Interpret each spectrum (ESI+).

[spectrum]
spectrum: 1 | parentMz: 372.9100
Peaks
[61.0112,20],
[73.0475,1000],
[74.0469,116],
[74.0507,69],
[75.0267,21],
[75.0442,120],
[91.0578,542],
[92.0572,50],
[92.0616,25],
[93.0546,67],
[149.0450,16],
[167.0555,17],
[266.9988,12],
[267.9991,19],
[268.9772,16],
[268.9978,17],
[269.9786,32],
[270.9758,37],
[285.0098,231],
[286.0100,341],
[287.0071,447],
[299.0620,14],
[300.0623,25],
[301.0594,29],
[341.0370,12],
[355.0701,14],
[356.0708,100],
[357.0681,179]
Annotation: Low-mass fragments fit 93.0546 C3H9O3+, 75.0442 C3H7O2+. Retention time: 4.7 min.

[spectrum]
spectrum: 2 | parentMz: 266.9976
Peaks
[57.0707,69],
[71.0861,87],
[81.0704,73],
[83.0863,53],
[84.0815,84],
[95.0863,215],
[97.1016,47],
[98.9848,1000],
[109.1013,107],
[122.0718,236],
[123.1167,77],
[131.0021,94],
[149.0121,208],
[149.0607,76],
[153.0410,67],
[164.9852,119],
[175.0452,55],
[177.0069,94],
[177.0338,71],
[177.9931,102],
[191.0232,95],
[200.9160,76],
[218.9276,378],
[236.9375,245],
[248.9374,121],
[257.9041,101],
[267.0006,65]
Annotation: Low-mass fragments fit 57.0707 C4H9+. Retention time: 4.7 min.

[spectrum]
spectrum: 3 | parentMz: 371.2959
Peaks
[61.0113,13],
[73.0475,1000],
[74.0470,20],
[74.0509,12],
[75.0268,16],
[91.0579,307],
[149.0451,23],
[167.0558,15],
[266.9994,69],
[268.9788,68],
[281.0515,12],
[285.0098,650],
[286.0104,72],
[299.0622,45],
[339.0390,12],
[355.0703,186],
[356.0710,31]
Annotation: Likely siloxane background ion. Retention time: 4.9 min.

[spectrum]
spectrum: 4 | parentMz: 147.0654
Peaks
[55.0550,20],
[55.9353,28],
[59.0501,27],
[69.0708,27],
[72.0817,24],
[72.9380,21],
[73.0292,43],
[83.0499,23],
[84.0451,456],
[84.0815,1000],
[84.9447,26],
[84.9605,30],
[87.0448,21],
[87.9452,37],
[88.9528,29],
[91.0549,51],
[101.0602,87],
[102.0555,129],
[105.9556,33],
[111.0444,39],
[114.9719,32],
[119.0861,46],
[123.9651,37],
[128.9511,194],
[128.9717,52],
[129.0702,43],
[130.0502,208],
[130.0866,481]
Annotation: Low-mass fragments fit 102.0555 C4H8NO2+, 101.0602 C5H9O2+, 84.0815 C5H10N+, 84.0451 C4H6NO+. Commonly read as 84.0815 (lysine or pipecolate immonium), 84.0451 (glutamate or glutamine fragment), though other structures fit. Retention time: 5.0 min.

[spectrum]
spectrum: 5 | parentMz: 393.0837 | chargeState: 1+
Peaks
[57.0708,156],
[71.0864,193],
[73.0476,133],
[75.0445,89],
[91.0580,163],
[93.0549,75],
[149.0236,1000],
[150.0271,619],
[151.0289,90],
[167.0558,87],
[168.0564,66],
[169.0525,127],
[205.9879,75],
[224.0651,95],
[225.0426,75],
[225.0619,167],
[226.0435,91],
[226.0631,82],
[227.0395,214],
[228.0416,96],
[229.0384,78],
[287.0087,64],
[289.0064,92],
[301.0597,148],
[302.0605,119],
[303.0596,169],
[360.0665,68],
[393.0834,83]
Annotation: Low-mass fragments fit 168.0564 C10H6N3+, 93.0549 C3H9O3+, 75.0445 C3H7O2+, 71.0864 C5H11+, 57.0708 C4H9+. Retention time: 5.0 min.

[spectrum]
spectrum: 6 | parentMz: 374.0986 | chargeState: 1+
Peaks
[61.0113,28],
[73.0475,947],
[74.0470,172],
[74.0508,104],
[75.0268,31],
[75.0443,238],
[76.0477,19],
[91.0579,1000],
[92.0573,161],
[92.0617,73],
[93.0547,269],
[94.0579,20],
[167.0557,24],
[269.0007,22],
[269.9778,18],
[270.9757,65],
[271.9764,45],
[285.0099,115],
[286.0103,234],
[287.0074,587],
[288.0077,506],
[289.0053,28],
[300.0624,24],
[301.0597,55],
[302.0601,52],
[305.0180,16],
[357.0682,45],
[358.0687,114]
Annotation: Low-mass fragments fit 93.0547 C3H9O3+, 75.0443 C3H7O2+. Retention time: 5.0 min.

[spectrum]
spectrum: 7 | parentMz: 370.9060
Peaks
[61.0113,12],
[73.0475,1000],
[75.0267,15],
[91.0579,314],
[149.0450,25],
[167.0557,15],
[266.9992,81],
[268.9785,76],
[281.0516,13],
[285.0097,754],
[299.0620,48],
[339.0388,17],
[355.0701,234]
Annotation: Likely siloxane background ion. Retention time: 5.3 min.

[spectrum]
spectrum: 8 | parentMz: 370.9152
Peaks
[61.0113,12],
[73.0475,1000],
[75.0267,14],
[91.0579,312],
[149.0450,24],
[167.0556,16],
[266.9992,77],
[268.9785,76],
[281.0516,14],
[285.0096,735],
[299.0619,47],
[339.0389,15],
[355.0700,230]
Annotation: Likely siloxane background ion. Retention time: 5.3 min.

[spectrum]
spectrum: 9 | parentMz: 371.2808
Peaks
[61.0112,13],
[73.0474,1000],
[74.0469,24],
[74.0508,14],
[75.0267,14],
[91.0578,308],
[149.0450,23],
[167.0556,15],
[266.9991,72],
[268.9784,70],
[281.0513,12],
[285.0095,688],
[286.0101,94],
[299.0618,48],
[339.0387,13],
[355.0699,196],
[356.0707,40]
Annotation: Likely siloxane background ion. Retention time: 5.3 min.

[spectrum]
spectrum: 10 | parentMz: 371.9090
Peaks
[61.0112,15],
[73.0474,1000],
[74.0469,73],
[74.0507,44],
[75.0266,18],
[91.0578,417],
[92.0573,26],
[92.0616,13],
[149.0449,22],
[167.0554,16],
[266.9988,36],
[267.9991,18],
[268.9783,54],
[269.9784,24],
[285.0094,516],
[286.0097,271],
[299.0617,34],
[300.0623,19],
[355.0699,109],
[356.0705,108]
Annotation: Likely siloxane background ion. Retention time: 5.4 min.

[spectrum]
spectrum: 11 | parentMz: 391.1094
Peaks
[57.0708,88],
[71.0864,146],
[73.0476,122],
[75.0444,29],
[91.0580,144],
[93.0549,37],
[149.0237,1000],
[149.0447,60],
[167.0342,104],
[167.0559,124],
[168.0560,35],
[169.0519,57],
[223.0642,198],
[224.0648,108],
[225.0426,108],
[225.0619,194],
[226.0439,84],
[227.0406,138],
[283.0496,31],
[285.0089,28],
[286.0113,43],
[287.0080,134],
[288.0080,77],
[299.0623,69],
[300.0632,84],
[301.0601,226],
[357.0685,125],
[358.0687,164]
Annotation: Formula candidates: C20H20N2NaO3S+ (score 0.09, explains 82%). Low-mass fragments fit 71.0864 C5H11+, 57.0708 C4H9+. Retention time: 5.5 min.

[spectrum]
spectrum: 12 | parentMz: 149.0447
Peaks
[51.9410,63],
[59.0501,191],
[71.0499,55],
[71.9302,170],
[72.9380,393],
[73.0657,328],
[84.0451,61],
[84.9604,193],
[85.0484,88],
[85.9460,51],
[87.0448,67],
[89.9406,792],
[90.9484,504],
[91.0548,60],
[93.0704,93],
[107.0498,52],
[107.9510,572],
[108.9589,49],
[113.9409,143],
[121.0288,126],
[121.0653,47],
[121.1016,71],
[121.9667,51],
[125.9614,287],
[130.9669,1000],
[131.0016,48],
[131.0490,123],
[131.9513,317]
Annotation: Ion C5H9O5+, likely [M+H]+ of C5H8O5; structure open. Some main peaks are unassigned, so the spectrum may be mixed. Retention time: 5.5 min.

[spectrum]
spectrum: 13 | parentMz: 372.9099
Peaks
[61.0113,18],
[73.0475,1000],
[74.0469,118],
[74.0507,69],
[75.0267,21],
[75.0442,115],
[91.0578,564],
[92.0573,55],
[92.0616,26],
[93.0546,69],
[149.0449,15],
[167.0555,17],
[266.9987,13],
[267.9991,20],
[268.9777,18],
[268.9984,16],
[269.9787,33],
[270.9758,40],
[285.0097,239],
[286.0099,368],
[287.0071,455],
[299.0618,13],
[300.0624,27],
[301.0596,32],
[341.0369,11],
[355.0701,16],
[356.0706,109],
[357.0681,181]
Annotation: Low-mass fragments fit 93.0546 C3H9O3+, 75.0442 C3H7O2+. Retention time: 5.5 min.

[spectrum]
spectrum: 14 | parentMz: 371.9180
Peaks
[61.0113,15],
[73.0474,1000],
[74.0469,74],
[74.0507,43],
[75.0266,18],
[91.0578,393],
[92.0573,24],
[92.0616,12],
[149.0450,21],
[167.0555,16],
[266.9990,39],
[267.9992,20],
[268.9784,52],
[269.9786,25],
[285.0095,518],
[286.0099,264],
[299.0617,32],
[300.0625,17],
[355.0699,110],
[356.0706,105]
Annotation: Likely siloxane background ion. Retention time: 5.5 min.

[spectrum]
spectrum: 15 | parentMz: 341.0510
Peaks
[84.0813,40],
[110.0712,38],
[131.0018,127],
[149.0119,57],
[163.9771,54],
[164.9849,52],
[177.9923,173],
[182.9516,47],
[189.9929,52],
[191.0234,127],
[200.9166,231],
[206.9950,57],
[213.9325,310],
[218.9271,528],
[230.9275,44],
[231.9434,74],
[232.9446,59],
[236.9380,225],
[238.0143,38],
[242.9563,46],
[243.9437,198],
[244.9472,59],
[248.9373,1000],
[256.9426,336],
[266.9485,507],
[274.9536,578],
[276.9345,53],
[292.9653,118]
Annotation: Likely inorganic or metal-containing ion. Retention time: 5.8 min.

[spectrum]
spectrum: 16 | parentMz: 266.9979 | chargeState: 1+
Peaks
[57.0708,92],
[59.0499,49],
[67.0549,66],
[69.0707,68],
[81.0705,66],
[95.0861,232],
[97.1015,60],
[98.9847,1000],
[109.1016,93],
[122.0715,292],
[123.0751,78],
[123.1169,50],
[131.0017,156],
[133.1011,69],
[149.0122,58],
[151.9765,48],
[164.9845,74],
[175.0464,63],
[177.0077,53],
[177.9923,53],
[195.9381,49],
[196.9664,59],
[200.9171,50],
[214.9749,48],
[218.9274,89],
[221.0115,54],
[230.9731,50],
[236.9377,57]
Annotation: Low-mass fragments fit 57.0708 C4H9+. Retention time: 5.8 min.

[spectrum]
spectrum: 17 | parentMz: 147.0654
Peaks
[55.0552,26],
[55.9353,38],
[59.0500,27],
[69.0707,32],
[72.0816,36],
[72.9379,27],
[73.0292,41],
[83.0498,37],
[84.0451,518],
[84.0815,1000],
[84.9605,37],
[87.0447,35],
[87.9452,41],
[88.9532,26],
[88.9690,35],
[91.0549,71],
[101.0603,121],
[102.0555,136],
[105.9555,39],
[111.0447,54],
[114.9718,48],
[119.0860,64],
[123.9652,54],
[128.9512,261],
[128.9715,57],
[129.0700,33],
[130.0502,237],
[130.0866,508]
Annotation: Losses from the precursor: CH2O2 to 101.0603. Low-mass fragments fit 102.0555 C4H8NO2+, 101.0603 C5H9O2+, 84.0815 C5H10N+, 84.0451 C4H6NO+. Commonly read as 84.0815 (lysine or pipecolate immonium), 84.0451 (glutamate or glutamine fragment), though other structures fit. Retention time: 5.8 min.

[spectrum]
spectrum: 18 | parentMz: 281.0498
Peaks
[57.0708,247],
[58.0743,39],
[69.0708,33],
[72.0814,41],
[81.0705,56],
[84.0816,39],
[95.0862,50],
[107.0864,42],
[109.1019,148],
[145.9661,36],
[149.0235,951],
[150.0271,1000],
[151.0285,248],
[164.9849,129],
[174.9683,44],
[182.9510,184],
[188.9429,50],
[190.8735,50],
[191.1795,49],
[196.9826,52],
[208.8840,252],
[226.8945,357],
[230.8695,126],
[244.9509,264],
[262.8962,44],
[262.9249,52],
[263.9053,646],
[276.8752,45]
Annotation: Low-mass fragments fit 81.0705 C6H9+, 57.0708 C4H9+. Retention time: 5.9 min.

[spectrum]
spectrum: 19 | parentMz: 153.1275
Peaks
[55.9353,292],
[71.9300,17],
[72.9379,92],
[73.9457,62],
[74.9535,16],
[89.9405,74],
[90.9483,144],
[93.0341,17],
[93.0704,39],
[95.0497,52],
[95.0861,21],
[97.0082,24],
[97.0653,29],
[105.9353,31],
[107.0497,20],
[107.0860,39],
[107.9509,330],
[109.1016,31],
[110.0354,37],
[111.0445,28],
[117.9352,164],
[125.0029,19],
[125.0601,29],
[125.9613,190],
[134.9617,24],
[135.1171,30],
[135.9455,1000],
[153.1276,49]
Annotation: Composition C10H17O+; not identified further. Another ion of the same compound would help confirm this. Some main peaks are unassigned, so the spectrum may be mixed. Retention time: 6.0 min.

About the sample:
Species: Mus musculus
MS platform: Q-Exactive
Study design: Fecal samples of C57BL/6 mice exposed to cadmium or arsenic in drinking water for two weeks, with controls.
Material: feces
Method: nanoLC Q-Exactive positive DDA
Strain: C57BL/6
Time: 2 weeks exposure
Medium: drinking water
Data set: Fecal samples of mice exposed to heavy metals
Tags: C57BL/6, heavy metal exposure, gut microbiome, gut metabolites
